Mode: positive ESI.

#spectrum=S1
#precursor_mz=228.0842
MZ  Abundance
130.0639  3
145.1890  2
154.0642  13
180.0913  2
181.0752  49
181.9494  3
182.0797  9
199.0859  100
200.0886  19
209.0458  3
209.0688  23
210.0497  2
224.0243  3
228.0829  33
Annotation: Tentative composition C8H15NNaO5+. The call may need more than this one scan. RT = 157 s

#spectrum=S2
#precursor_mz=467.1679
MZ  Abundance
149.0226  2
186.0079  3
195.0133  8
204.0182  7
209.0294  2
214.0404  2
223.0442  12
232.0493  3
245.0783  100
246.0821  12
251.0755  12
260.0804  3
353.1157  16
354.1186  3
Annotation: Likely metal adduct ion. (p = 0.59). RT = 284 s

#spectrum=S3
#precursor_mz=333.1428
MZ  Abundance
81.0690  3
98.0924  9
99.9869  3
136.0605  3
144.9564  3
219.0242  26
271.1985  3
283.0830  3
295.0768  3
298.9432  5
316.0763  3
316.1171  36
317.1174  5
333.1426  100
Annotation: Tentative composition C15H20F3N2O3+. RT = 176 s

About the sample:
Sample origin: Homo sapiens
Mass spectrometer: maXis
Study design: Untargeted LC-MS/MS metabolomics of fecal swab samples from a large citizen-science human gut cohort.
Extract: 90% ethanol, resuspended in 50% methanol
Material: feces
Clinical group: unhealthy (not otherwise specified)
Data set: AmericanGut3K dataset
MassIVE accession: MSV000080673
